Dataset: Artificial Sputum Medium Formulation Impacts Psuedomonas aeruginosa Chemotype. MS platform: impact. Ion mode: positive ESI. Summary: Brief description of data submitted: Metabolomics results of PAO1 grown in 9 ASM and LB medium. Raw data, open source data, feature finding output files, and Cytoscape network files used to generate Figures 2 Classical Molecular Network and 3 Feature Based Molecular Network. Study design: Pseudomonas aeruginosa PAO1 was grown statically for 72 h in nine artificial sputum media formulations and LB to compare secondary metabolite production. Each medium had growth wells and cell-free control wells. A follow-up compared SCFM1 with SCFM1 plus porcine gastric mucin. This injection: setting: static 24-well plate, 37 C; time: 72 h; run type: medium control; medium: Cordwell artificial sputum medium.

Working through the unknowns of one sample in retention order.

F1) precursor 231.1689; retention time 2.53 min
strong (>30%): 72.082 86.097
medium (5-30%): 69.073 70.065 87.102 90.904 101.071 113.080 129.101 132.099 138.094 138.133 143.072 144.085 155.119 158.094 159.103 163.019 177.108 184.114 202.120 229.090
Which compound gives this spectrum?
Ion C11H23N2O3+, likely [M+H]+ of C11H22N2O3; structure open. Class: Carboxylic acids and derivatives. Estimated probability 0.71.
Peaks:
129.101: C6H13N2O+
101.071: C4H9N2O+
86.097: C5H12N+
70.065: C4H8N+

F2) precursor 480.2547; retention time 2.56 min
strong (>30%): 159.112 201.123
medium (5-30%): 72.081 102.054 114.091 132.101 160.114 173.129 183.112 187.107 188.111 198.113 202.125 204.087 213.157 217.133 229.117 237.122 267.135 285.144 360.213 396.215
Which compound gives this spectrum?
Ion C20H38N3O10+, likely [M+H]+ of C20H37N3O10; structure open. Estimated probability 0.75.
Peaks:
360.213: C16H30N3O6+
285.144: C13H21N2O5+
237.122: C12H17N2O3+
217.133: C13H17N2O+
204.087: C8H14NO5+
201.123: C9H17N2O3+
198.113: C10H16NO3+
187.107: C8H15N2O3+
183.112: C9H15N2O2+
159.112: C7H15N2O2+
132.101: C6H14NO2+
114.091: C6H12NO+
102.054: C4H8NO2+
72.081: C4H10N+

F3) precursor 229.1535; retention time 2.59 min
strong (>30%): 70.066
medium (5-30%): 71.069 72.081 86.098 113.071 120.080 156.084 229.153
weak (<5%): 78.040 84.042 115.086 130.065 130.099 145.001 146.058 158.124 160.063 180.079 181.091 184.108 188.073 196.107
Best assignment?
Ion C11H21N2O3+, likely [M+H]+ of C11H20N2O3; structure open. Class: Carboxylic acids and derivatives. Estimated probability 0.79.
Peaks:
229.153: precursor
130.065: C9H8N+
120.080: C8H10N+
115.086: C5H11N2O+
113.071: C5H9N2O+
72.081: C4H10N+
70.066: C4H8N+

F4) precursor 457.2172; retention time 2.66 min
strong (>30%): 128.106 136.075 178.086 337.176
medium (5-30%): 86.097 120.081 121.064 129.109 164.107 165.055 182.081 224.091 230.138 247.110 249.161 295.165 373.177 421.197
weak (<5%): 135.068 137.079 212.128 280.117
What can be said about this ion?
Best ion formula, uncertain: C21H33N2O9+. This scan alone may not settle the call. Estimated probability 0.70.
Peaks:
421.197: C21H29N2O7+
373.177: C20H25N2O5+
337.176: C17H25N2O5+
295.165: C15H23N2O4+
280.117: C14H18NO5+
247.110: C18H15O+
230.138: C11H20NO4+
224.091: C11H14NO4+
212.128: C11H18NO3+
182.081: C9H12NO3+
178.086: C10H12NO2+
164.107: C10H14NO+
136.075: C8H10NO+
128.106: C7H14NO+
121.064: C8H9O+
120.081: C8H10N+
86.097: C5H12N+

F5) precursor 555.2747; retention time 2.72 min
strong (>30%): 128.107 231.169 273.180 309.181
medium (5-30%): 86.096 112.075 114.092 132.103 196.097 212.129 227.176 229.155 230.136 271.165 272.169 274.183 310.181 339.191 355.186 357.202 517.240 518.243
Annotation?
Losses from the precursor: C12H20O10 to 231.169. Fragments with one fitting formula: 128.107 C7H14NO+, 114.092 C6H12NO+, 112.075 C6H10NO+, 86.096 C5H12N+. No formula scored well. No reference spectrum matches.

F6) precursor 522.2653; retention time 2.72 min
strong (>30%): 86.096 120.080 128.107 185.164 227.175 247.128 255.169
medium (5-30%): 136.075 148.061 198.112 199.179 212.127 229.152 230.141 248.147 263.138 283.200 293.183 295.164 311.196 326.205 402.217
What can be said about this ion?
Fragments with one fitting formula: 136.075 C8H10NO+, 128.107 C7H14NO+, 86.096 C5H12N+. No formula scored well. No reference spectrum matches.

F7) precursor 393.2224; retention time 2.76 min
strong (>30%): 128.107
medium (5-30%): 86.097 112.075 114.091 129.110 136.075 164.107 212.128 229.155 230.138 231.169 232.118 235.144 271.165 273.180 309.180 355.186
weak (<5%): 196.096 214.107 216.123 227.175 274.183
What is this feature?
Best ion formula, uncertain: C17H33N2O8+. Estimated probability 0.68.
Peaks:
309.180: C16H25N2O4+
273.180: C13H25N2O4+
271.165: C13H23N2O4+
232.118: C10H18NO5+
231.169: C11H23N2O3+
230.138: C11H20NO4+
229.155: C11H21N2O3+
227.175: C12H23N2O2+
216.123: C10H18NO4+
214.107: C10H16NO4+
212.128: C11H18NO3+
196.096: C10H14NO3+
164.107: C10H14NO+
136.075: C8H10NO+
128.107: C7H14NO+
114.091: C6H12NO+
112.075: C6H10NO+
86.097: C5H12N+

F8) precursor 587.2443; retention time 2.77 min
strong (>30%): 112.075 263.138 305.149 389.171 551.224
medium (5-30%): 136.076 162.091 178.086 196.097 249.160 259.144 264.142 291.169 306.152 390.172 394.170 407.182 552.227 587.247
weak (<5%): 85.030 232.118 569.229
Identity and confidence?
Best ion formula, uncertain: C26H39N2O13+. Estimated probability 0.52.
Peaks:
587.247: precursor
551.224: C26H35N2O11+
407.182: C20H27N2O7+
394.170: C16H28NO10+
389.171: C20H25N2O6+
305.149: C16H21N2O4+
291.169: C16H23N2O3+
263.138: C14H19N2O3+
259.144: C15H19N2O2+
249.160: C14H21N2O2+
232.118: C10H18NO5+
196.097: C10H14NO3+
178.086: C10H12NO2+
162.091: C10H12NO+
136.076: C8H10NO+
112.075: C6H10NO+
Structure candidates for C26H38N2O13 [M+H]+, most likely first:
O=C(O)C(Cc1ccccc1)NC(=O)C1CCCN1CC1(O)OC(CO)C(OC2OC(CO)C(O)C(O)C2O)C1O (in silico) 10%
not listed 90%

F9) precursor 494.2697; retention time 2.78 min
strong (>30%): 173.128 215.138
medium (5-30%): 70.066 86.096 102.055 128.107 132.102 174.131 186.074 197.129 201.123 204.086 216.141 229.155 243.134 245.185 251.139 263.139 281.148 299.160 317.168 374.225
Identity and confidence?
Ion C21H40N3O10+, likely [M+H]+ of C21H39N3O10; structure open. Estimated probability 0.82.
Peaks:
299.160: C14H23N2O5+
263.139: C14H19N2O3+
251.139: C13H19N2O3+
245.185: C12H25N2O3+
243.134: C11H19N2O4+
229.155: C11H21N2O3+
215.138: C10H19N2O3+
204.086: C8H14NO5+
201.123: C9H17N2O3+
197.129: C10H17N2O2+
173.128: C8H17N2O2+
132.102: C6H14NO2+
128.107: C7H14NO+
102.055: C4H8NO2+
86.096: C5H12N+

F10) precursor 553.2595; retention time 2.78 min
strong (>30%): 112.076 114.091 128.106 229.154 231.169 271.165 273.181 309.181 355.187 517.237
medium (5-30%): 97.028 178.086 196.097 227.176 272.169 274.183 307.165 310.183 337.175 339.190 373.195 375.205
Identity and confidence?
Best ion formula, uncertain: C24H37N6O9+. This spectrum alone may not be enough to confirm it. Estimated probability 0.59.
Peaks:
339.190: C17H27N2O5+
337.175: C17H25N2O5+
307.165: C16H23N2O4+
231.169: C11H23N2O3+
229.154: C11H21N2O3+
196.097: C10H14NO3+
178.086: C10H12NO2+
128.106: C7H14NO+
114.091: C6H12NO+
112.076: C6H10NO+
97.028: C5H5O2+
Structure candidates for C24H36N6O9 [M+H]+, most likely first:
NCC(=O)N1CCCC1C(=O)N1CC(O)CC1C(=O)NCC(=O)N1CCCC1C(=O)N1CC(O)CC1C(=O)O 20%
not listed 80%

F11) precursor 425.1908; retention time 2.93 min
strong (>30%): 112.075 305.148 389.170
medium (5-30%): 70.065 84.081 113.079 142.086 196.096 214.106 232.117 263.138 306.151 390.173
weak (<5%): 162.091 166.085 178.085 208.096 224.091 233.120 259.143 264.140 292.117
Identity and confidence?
Ion C20H29N2O8+, likely [M+H]+ of C20H28N2O8; structure open. Class: Carboxylic acids and derivatives. Estimated probability 0.75.
Peaks:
389.170: C20H25N2O6+
305.148: C16H21N2O4+
263.138: C14H19N2O3+
232.117: C10H18NO5+
214.106: C10H16NO4+
196.096: C10H14NO3+
142.086: C7H12NO2+
112.075: C6H10NO+
84.081: C5H10N+
70.065: C4H8N+
Structure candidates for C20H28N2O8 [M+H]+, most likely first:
O=C(O)C(Cc1ccccc1)NC(=O)C1CCCN1CC1(O)OC(CO)C(O)C1O (in silico) 9%
O=C(O)C(Cc1ccccc1)NC(=O)C1CCCN1CC(=O)C(O)C(O)C(O)CO (in silico) 6%
not listed 85%

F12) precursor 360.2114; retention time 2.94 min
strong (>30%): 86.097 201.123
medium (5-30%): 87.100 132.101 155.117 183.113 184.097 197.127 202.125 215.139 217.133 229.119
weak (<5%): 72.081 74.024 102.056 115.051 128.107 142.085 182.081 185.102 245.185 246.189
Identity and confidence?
Tentatively Asp-Leu-Ile, CCC(C)C(NC(=O)C(CC(C)C)NC(=O)C(N)CC(=O)O)C(=O)O or a related isomer (C16H29N3O6, [M+H]+). Estimated probability 0.51.
Peaks:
245.185: C12H25N2O3+
217.133: C13H17N2O+
215.139: C10H19N2O3+
201.123: C9H17N2O3+
184.097: C9H14NO3+
183.113: C9H15N2O2+
155.117: C8H15N2O+
86.097: C5H12N+

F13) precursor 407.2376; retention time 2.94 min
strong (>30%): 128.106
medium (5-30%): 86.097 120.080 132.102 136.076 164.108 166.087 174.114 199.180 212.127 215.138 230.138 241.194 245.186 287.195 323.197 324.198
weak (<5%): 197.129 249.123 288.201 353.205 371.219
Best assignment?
Ion C18H35N2O8+, likely [M+H]+ of C18H34N2O8; structure open. This scan alone may not settle the call. Estimated probability 0.80.
Peaks:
371.219: C18H31N2O6+
323.197: C17H27N2O4+
287.195: C14H27N2O4+
245.186: C12H25N2O3+
230.138: C11H20NO4+
212.127: C11H18NO3+
199.180: C11H23N2O+
197.129: C10H17N2O2+
166.087: C9H12NO2+
164.108: C10H14NO+
136.076: C8H10NO+
132.102: C6H14NO2+
128.106: C7H14NO+
120.080: C8H10N+
86.097: C5H12N+

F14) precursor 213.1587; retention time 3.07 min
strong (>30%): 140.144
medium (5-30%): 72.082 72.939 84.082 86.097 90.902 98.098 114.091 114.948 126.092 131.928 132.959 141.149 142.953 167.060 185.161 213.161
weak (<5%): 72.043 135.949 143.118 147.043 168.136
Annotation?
Best ion formula, uncertain: C11H21N2O2+. Class: Carboxylic acids and derivatives. Estimated probability 0.64.
Peaks:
213.161: precursor
143.118: C7H15N2O+
140.144: C9H18N+
114.091: C6H12NO+
86.097: C5H12N+
72.043: C3H6NO+

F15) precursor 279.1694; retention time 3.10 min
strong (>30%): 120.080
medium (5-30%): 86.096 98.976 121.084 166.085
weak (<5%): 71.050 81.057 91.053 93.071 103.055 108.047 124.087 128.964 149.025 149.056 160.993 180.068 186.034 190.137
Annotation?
Tentatively Phenylalanylisoleucine, CCC(C)C(NC(=O)C(N)Cc1ccccc1)C(=O)O or a related isomer (C15H22N2O3, [M+H]+). Class: Carboxylic acids and derivatives. This scan alone may not settle the call. Estimated probability 0.52.
Peaks:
166.085: C9H12NO2+
120.080: C8H10N+
86.096: C5H12N+

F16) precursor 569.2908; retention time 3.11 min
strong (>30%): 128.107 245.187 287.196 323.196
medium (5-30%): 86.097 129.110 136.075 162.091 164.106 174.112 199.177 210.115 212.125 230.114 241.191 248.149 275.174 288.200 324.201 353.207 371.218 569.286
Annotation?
Losses from the precursor: C12H20O10 to 245.187. Fragments with one fitting formula: 128.107 C7H14NO+. No formula scored well. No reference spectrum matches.

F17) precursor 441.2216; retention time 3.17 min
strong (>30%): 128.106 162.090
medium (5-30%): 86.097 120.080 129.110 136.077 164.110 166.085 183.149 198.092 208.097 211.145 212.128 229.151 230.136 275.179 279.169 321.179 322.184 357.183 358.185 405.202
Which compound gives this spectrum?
Best ion formula, uncertain: C21H33N2O8+. Estimated probability 0.68.
Peaks:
405.202: C21H29N2O6+
279.169: C15H23N2O3+
212.128: C11H18NO3+
208.097: C11H14NO3+
183.149: C10H19N2O+
166.085: C9H12NO2+
162.090: C10H12NO+
128.106: C7H14NO+
120.080: C8H10N+
86.097: C5H12N+

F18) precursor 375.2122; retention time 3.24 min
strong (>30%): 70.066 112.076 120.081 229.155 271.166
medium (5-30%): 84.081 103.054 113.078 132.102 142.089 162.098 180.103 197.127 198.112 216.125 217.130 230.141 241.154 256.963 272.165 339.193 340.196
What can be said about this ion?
Ion C17H31N2O7+, likely [M+H]+ of C17H30N2O7; structure open. Estimated probability 0.72.
Peaks:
241.154: C12H21N2O3+
229.155: C11H21N2O3+
198.112: C10H16NO3+
132.102: C6H14NO2+
120.081: C8H10N+
112.076: C6H10NO+
103.054: C8H7+
84.081: C5H10N+
70.066: C4H8N+

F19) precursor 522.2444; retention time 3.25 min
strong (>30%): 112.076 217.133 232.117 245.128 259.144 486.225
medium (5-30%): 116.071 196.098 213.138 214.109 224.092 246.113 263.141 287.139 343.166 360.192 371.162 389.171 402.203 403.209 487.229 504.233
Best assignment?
Ion C25H36N3O9+, likely [M+H]+ of C25H35N3O9; structure open. Estimated probability 0.89.
Peaks:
504.233: C25H34N3O8+
487.229: C25H33N3O7+•
389.171: C20H25N2O6+
371.162: C23H21N3O2+•
360.192: C19H26N3O4+
343.166: C19H23N2O4+
287.139: C16H19N2O3+
263.141: C17H17N3+•
259.144: C15H19N2O2+
246.113: C14H16NO3+
245.128: C14H17N2O2+
232.117: C10H18NO5+
224.092: C11H14NO4+
217.133: C13H17N2O+
214.109: C13H14N2O+•
213.138: C14H17N2+
116.071: C5H10NO2+
112.076: C6H10NO+
Structure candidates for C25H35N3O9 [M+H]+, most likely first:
O=C(CN1CCCC1C(=O)NC(Cc1ccccc1)C(=O)N1CCCC1C(=O)O)C(O)C(O)C(O)CO (in silico) 16%
not listed 84%

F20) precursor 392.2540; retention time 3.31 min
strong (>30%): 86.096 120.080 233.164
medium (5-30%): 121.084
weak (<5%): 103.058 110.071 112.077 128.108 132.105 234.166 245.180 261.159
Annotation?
Tentatively Phe-Leu-Ile, CCC(C)C(NC(=O)C(CC(C)C)NC(=O)C(N)Cc1ccccc1)C(=O)O or a related isomer (C21H33N3O4, [M+H]+). Class: Polypeptides. Estimated probability 0.52.
Peaks:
233.164: C14H21N2O+
120.080: C8H10N+
86.096: C5H12N+

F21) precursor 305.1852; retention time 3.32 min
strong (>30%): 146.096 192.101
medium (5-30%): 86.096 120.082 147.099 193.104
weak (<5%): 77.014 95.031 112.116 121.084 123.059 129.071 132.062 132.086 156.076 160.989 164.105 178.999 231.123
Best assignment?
Ion C17H25N2O3+, likely [M+H]+ of C17H24N2O3; structure open. Class: Carboxylic acids and derivatives. This scan alone may not settle the call. Estimated probability 0.88.
Peaks:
192.101: C11H14NO2+
146.096: C10H12N+
120.082: C8H10N+
86.096: C5H12N+
Structure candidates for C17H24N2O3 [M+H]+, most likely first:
CC(NC(Cc1ccccc1)C(=O)O)C(=O)NC1CCCC1 (in silico) 14%
not listed 86%

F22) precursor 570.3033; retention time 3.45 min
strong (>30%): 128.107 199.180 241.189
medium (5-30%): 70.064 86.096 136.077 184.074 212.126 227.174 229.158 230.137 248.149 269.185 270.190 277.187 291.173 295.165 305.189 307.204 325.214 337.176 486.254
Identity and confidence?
Fragments with one fitting formula: 128.107 C7H14NO+, 86.096 C5H12N+. No formula scored well. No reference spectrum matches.
